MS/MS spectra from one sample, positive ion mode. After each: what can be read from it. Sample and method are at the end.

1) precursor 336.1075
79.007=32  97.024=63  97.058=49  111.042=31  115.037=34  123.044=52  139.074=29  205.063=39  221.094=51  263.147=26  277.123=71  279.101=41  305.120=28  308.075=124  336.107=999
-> Mass differences fit C2H4 to 308.075. RT 4.6 min.

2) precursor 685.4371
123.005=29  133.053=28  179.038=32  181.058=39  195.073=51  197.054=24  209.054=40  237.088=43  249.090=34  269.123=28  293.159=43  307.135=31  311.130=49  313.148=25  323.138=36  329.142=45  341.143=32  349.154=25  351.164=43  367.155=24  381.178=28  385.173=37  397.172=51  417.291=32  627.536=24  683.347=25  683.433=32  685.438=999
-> Tentative composition C42H63NaO4P+. This ion alone may not settle the call. RT 4.6 min.

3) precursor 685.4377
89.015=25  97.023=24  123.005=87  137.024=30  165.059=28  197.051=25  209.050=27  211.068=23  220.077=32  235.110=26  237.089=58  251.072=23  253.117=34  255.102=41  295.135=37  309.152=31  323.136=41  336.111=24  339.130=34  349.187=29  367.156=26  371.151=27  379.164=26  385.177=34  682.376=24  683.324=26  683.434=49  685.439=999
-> Tentative composition C42H63NaO4P+. This ion alone may not settle the call. RT 4.6 min.

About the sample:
MS platform: impact HD
Preparation in this study: Cells dried and extracted with methanol; supernatants extracted by C18 solid phase extraction and eluted with methanol. UPLC Kinetex C18 column, Bruker Maxis Impact Q-TOF, ESI positive mode.
Run type: pooled QC
Study: Pseudo-nitzschia multistriata
